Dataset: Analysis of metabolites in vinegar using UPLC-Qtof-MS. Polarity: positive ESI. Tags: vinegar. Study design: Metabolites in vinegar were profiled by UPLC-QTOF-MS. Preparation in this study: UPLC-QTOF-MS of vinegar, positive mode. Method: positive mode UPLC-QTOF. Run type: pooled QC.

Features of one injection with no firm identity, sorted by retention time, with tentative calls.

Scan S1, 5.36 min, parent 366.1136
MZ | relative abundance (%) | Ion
116.070 | 5 | C5H10NO2+
119.047 | 5 | 
123.041 | 5 | C5H8NaO2+
136.076 | 12 | C8H10NO+
143.031 | 35 | C4H8NaO4+
147.044 | 9 | C9H7O2+
165.053 | 17 | C9H9O3+
178.084 | 12 | 
182.081 | 5 | C9H12NO3+
184.065 | 5 | 
201.061 | 7 | C5H13O8+
224.091 | 7 | 
246.075 | 100 | 
260.103 | 5 | 
280.116 | 13 | 
304.118 | 4 | 
308.111 | 13 | 
322.129 | 7 | 
366.111 | 14 | precursor
-> Best ion formula, uncertain: C15H21NNaO8+. Another ion of the same compound would help confirm this.

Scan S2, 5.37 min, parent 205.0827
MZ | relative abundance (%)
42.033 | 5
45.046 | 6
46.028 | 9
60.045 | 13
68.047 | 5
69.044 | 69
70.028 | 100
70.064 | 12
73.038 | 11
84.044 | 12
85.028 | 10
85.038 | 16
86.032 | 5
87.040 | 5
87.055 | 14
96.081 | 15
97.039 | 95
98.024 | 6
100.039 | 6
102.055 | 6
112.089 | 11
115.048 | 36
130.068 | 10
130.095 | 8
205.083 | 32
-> Candidate ion formulas, none certain: C7H13N2O5+, score 0.11. Small ions: 130.095 C5H12N3O+, 102.055 C4H8NO2+, 98.024 C4H4NO2+, 87.055 C3H7N2O+, 85.038 C3H5N2O+, 73.038 C2H5N2O+, 70.064 C4H8N+, 70.028 C3H4NO+, 69.044 C3H5N2+, 60.045 C2H6NO+.

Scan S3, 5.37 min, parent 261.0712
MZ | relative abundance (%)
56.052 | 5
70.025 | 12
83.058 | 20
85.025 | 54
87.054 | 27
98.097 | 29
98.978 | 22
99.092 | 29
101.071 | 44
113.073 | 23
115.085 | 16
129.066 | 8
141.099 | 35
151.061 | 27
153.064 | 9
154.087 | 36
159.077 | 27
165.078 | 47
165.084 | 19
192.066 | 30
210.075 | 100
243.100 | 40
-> Small ions: 115.085 C5H11N2O+, 101.071 C4H9N2O+, 99.092 C5H11N2+, 87.054 C3H7N2O+.

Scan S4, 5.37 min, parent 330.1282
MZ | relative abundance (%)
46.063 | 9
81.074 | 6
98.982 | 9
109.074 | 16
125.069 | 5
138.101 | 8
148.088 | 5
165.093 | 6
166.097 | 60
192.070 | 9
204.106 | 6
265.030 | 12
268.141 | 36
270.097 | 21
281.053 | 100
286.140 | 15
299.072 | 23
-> Neutral losses: CO2 to 286.140. Small ions: 46.063 C2H8N+.

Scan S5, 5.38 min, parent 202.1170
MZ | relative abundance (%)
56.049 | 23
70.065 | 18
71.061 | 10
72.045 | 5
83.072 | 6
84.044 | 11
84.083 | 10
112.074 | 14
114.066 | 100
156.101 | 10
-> Candidate ion formulas, none certain: C8H16N3O3+, score 0.56. If right, neutral C8H15N3O3, [M+H]+. If C8H16N3O3+: fragments: 114.066 C4H8N3O+, 112.074 C6H10NO+, 84.044 C4H6NO+, 72.045 C3H6NO+, 71.061 C3H7N2+, 70.065 C4H8N+, 56.049 C3H6N+.

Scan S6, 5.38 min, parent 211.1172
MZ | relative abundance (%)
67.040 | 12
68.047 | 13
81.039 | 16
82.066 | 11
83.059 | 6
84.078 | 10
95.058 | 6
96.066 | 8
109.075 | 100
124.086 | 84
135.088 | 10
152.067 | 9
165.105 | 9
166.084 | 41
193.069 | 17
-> Candidate ion formulas, none certain: C9H15N4O2+, score 0.53. If C9H15N4O2+: peaks explained: 124.086 C6H10N3+, 109.075 C6H9N2+, 95.058 C5H7N2+, 83.059 C4H7N2+, 82.066 C5H8N+, 68.047 C4H6N+.

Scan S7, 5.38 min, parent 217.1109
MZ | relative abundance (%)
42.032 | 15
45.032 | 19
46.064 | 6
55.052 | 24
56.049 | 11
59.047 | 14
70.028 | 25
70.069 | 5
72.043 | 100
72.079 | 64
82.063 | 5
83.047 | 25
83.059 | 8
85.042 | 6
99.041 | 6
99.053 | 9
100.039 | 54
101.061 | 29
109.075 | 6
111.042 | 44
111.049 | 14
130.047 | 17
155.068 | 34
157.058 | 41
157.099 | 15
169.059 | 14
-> Small ions: 72.079 C4H10N+, 72.043 C3H6NO+, 70.028 C3H4NO+, 59.047 C3H7O+, 56.049 C3H6N+, 46.064 C2H8N+, 45.032 C2H5O+, 42.032 C2H4N+.

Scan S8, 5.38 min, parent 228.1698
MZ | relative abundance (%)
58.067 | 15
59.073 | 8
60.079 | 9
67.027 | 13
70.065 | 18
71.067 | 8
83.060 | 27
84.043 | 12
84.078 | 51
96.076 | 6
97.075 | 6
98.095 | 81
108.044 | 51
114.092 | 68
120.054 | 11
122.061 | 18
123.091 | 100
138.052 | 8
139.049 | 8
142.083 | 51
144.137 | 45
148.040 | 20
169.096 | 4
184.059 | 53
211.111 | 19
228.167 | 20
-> Candidate ion formulas, none certain: C11H22N3O2+, score 0.22. Small ions: 114.092 C6H12NO+, 98.095 C6H12N+, 84.078 C5H10N+, 70.065 C4H8N+, 67.027 C3H3N2+, 60.079 C3H10N+.

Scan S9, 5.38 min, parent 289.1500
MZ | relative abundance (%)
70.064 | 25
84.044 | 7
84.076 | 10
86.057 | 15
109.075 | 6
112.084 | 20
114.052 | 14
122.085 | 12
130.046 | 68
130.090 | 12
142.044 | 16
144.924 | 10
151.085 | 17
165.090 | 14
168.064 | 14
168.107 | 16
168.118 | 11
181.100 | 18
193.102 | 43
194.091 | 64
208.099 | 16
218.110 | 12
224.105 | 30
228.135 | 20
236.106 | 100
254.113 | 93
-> Neutral losses: H2O + NH3 to 254.113. Small ions: 70.064 C4H8N+.

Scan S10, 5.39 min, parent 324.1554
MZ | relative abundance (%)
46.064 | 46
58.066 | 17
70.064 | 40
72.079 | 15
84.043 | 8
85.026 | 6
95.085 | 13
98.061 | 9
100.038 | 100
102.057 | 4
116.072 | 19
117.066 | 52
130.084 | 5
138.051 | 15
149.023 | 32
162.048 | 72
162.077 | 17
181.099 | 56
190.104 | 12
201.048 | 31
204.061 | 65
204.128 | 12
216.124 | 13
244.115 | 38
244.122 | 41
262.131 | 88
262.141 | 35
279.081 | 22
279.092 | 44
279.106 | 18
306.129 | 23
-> Small ions: 72.079 C4H10N+, 70.064 C4H8N+, 58.066 C3H8N+, 46.064 C2H8N+.

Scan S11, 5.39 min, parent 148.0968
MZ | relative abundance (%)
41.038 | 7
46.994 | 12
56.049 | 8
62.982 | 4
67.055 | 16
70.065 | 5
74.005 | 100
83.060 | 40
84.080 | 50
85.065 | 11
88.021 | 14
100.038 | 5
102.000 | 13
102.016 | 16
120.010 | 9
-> The ion is C6H14NO3+. Much of the strong signal is not assigned to this ion.

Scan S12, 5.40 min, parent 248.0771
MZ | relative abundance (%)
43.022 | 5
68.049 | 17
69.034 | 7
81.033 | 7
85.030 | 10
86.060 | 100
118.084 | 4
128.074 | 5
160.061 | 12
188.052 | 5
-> Candidate ion formulas, none certain: C9H14NO7+, score 0.09. Small ions: 86.060 C4H8NO+, 85.030 C4H5O2+.

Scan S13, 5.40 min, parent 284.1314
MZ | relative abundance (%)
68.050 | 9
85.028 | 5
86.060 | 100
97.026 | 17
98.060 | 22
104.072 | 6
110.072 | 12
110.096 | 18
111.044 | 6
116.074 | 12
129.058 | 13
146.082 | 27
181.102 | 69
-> Candidate ion formulas, none certain: C14H22NO3S+, score 0.14. Small ions: 86.060 C4H8NO+, 68.050 C4H6N+.

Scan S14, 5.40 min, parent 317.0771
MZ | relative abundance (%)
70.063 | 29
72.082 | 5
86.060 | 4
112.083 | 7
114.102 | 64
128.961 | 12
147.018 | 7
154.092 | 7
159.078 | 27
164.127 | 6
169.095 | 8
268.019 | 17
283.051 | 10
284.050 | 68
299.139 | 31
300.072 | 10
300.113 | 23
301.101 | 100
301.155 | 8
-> Small ions: 72.082 C4H10N+, 70.063 C4H8N+.

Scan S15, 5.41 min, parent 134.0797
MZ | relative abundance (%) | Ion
41.038 | 8 | C3H5+ loss of C2H7NO3
43.017 | 30 | C2H3O+ loss of C3H9NO2
57.070 | 4 | C4H9+ loss of CH3NO3
58.065 | 100 | C3H8N+ loss of C2H4O3
61.028 | 70 | C2H5O2+ loss of C3H7NO
70.064 | 27 | C4H8N+ loss of CH2O2 + H2O
74.024 | 6 | C2H4NO2+ loss of C3H8O
80.048 | 4 | C5H6N+ loss of 3 H2O
88.075 | 20 | C4H10NO+ loss of CH2O2
93.044 | 9 | 
107.060 | 6 | 
-> Ion C5H12NO3+, likely [M+H]+ of C5H11NO3; structure open.

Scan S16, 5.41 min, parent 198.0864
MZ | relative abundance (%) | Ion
58.028 | 2 | C2H4NO+
58.065 | 3 | C3H8N+
70.064 | 43 | C4H8N+
84.035 | 2 | 
95.059 | 3 | C5H7N2+
100.050 | 6 | C3H6N3O+ loss of C5H6O2
101.034 | 7 | C3H5N2O2+ loss of C5H7NO
108.043 | 11 | C6H6NO+ loss of C2H6N2O2
109.075 | 4 | C6H9N2+ loss of C2H3NO3
110.070 | 4 | C5H8N3+ loss of C3H4O3
113.069 | 6 | C5H9N2O+ loss of C3H3NO2
117.042 | 2 | 
124.080 | 5 | 
130.052 | 2 | 
134.057 | 2 | 
134.074 | 3 | 
135.045 | 2 | 
138.070 | 2 | 
152.081 | 10 | C7H10N3O+ loss of CH2O2
170.092 | 3 | C7H12N3O2+ loss of CO
198.089 | 100 | 
-> Best ion formula, uncertain: C8H12N3O3+.
